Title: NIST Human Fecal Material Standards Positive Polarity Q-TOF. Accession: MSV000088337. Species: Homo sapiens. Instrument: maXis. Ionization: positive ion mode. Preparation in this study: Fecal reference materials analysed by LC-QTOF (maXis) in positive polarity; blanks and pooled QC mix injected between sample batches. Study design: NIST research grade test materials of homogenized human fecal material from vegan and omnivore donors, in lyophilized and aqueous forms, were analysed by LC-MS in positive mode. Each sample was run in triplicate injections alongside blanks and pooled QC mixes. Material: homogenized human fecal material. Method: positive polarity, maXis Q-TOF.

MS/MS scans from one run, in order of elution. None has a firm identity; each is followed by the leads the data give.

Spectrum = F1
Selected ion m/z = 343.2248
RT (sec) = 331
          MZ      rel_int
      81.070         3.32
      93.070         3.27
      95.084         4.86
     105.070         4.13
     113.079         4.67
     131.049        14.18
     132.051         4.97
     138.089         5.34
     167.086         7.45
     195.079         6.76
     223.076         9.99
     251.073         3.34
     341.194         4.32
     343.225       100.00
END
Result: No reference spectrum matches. No confident formula. By mass alone: 105.070 C8H9+, 93.070 C7H9+, 81.070 C6H9+.

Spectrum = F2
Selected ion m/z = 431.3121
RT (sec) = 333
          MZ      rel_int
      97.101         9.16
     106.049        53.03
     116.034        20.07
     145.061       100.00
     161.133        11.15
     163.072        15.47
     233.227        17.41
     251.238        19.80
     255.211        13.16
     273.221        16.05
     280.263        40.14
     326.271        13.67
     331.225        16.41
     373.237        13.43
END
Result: [M+H]+ of C22H42N2O6; a weak lead is N-3-hydroxy-13-methyl-hexadecanoyl glycyl-serine, CC(C)CCCCCCCCCCCC(O)CC(=O)NCC(=O)NC(CO)C(=O)O or something close to it. Likely class: Carboxylic acids and derivatives. Confidence 0.62.
Chance of each structure for C22H42N2O6 [M+H]+: 62% N-3-hydroxy-13-methyl-hexadecanoyl glycyl-serine, CC(C)CCCCCCCCCCCC(O)CC(=O)NCC(=O)NC(CO)C(=O)O; 4% CCCCCCCCCCCCCCC(O)CC(=O)NCC(=O)NC(CO)C(=O)O (in silico); 34% other
Assigned peaks: 97.101: C7H13+; 106.049: C3H8NO3+; 116.034: C4H6NO3+; 145.061: C5H9N2O3+; 161.133: C12H17+; 163.072: C5H11N2O4+; 273.221: C19H29O+; 280.263: C18H34NO+; 331.225: C21H31O3+

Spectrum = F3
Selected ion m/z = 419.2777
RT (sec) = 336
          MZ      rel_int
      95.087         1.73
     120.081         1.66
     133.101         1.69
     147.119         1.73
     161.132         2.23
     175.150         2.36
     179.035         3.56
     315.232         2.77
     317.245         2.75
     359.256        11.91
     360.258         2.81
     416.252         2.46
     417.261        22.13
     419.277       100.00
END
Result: The ion is C23H40NaO5+. This scan alone may not settle the call.

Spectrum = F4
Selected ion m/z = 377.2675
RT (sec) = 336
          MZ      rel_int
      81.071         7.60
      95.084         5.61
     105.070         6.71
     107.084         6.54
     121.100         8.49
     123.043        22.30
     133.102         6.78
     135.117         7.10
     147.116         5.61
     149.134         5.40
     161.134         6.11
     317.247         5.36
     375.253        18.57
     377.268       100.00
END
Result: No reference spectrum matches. No confident formula. By mass alone: 147.116 C11H15+, 135.117 C10H15+, 105.070 C8H9+.

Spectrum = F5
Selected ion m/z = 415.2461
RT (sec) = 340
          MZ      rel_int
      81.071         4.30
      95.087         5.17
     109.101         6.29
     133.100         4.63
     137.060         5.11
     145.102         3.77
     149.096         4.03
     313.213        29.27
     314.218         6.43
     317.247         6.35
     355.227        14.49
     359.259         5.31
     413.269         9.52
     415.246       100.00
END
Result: Likely formula C23H36O5 ([M+Na]+, ion C23H36NaO5+). This scan alone may not settle the call. Confidence 0.80.
Assigned peaks: 109.101: C8H13+; 133.100: C10H13+; 137.060: C8H9O2+; 149.096: C10H13O+; 313.213: C19H30NaO2+; 317.247: C21H33O2+; 355.227: C23H31O3+; 415.246: C23H36NaO5+ (precursor)

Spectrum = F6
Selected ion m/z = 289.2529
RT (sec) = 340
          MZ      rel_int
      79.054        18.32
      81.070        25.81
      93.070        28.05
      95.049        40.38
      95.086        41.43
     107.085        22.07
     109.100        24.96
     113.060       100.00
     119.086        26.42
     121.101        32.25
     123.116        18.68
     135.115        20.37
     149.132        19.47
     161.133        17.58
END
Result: The ion is C20H33O+. Confidence 1.00.
Chance of each structure for C20H32O [M+H]+: 10% Ethylestrenol, CCC1(O)CCC2C3CCC4=CCCCC4C3CCC21C; 90% other
Assigned peaks: 79.054: C6H7+; 81.070: C6H9+; 93.070: C7H9+; 95.049: C6H7O+; 95.086: C7H11+; 107.085: C8H11+; 109.100: C8H13+; 119.086: C9H11+; 121.101: C9H13+; 123.116: C9H15+; 135.115: C10H15+; 149.132: C11H17+; 161.133: C12H17+

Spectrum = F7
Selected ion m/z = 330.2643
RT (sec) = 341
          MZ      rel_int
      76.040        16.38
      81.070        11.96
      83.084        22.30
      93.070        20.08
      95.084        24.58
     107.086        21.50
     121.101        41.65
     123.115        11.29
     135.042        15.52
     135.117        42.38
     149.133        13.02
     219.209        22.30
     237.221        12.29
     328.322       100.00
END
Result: The ion is C18H36NO4+. Likely class: Carboxylic acids and derivatives. Confidence 0.94.
Assigned peaks: 81.070: C6H9+; 83.084: C6H11+; 93.070: C7H9+; 107.086: C8H11+; 121.101: C9H13+; 135.117: C10H15+; 219.209: C16H27+; 237.221: C16H29O+

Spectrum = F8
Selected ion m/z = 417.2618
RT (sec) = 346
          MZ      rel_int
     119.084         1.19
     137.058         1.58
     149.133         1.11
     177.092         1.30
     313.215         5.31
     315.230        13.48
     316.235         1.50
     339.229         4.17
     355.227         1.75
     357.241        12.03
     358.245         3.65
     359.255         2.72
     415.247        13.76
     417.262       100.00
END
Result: Likely formula C23H38O5 ([M+Na]+, ion C23H38NaO5+). This scan alone may not settle the call. Confidence 0.89.
Assigned peaks: 119.084: C9H11+; 149.133: C11H17+; 313.215: C21H29O2+; 315.230: C21H31O2+; 339.229: C21H32NaO2+; 357.241: C23H33O3+; 359.255: C21H36NaO3+; 417.262: C23H38NaO5+ (precursor)
